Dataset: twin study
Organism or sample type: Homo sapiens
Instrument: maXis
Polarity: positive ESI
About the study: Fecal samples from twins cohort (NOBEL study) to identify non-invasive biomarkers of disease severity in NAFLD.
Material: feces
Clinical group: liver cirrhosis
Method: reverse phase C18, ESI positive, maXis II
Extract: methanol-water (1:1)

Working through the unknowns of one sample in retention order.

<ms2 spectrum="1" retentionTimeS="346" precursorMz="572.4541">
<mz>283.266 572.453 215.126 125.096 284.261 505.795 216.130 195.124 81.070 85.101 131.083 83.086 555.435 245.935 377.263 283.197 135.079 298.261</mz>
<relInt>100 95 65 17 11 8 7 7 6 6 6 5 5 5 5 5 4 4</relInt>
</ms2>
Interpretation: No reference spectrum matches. No formula scored well. Fragments with one fitting formula: 125.096 C8H13O+, 85.101 C6H13+, 83.086 C6H11+, 81.070 C6H9+.

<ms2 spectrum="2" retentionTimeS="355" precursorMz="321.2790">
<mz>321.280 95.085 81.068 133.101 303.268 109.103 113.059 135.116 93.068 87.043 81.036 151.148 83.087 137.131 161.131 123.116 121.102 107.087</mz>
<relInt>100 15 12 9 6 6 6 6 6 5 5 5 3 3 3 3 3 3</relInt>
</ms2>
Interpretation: Tentatively the lipid FA 21:3 (C21H36O2, [M+H]+).
Fragment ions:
- 321.280 precursor
- 303.268 C21H35O+ loss of H2O
- 161.131 C12H17+
- 151.148 C11H19+
- 137.131 C10H17+
- 135.116 C10H15+
- 133.101 C10H13+
- 123.116 C9H15+
- 121.102 C9H13+
- 113.059 C6H9O2+
- 95.085 C7H11+
- 87.043 C4H7O2+

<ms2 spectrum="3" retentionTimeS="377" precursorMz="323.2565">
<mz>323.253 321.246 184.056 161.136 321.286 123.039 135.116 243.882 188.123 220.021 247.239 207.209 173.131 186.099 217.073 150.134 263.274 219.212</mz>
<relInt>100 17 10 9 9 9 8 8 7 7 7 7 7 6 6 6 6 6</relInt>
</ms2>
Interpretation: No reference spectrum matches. No formula scored well. Fragments with one fitting formula: 135.116 C10H15+.

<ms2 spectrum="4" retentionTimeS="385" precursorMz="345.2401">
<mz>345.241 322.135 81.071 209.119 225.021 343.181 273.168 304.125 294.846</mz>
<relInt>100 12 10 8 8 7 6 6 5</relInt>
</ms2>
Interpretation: The ion is C20H34NaO3+. Another ion of the same compound would help confirm this.

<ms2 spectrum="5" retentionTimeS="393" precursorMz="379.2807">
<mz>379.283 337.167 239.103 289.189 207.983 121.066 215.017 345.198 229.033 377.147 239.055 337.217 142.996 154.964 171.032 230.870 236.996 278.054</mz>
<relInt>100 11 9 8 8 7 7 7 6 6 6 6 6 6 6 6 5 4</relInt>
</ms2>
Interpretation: Tentative composition C21H40NaO4+. Another ion of the same compound would help confirm this.

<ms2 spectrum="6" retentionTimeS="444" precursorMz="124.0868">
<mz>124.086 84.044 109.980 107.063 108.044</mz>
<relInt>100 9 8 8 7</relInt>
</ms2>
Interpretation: Ion C6H10N3+, likely [M+H]+ of C6H9N3; structure open.

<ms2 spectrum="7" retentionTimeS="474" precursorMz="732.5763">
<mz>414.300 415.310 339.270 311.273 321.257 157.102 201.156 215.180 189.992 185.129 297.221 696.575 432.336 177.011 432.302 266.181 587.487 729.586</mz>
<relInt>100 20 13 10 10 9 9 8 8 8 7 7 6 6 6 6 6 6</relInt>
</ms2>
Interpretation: Tentative composition C44H78NO7+.
Fragment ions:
- 587.487 C34H67O7+
- 415.310 C26H41NO3+•
- 414.300 C26H40NO3+
- 339.270 C24H35O+
- 321.257 C24H33+
- 311.273 C23H35+
- 297.221 C21H29O+
- 215.180 C16H23+
- 157.102 C12H13+

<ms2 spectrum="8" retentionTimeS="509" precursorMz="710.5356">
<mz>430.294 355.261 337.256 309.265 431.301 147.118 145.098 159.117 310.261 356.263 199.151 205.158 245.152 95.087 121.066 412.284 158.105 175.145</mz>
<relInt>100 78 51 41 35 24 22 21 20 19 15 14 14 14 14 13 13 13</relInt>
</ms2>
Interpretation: Tentative composition C44H72NO6+.
Fragment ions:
- 431.301 C26H41NO4+•
- 430.294 C26H40NO4+
- 412.284 C26H38NO3+
- 355.261 C24H35O2+
- 337.256 C17H37O6+
- 245.152 C16H21O2+
- 205.158 C14H21O+
- 159.117 C12H15+

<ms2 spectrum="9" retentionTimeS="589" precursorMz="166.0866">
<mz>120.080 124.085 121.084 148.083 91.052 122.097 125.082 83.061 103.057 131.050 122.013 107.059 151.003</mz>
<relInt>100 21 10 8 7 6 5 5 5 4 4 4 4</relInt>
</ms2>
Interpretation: [M+H]+ of C9H11NO2, probably Phenylalanine, NC(Cc1ccccc1)C(=O)O. Class: Carboxylic acids and derivatives.
Ranked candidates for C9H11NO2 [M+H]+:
- Phenylalanine, NC(Cc1ccccc1)C(=O)O 0.89
- other 0.11
Fragment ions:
- 131.050 C9H7O+ loss of H2O + NH3
- 120.080 C8H10N+ phenylalanine immonium

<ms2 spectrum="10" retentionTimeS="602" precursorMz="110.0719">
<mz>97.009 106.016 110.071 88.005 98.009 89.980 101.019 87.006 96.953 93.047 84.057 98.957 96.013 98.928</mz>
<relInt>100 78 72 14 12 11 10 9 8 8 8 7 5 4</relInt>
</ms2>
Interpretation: Ion C5H8N3+, likely [M+H]+ of C5H7N3; structure open. Much of the strong signal is not assigned to this ion.
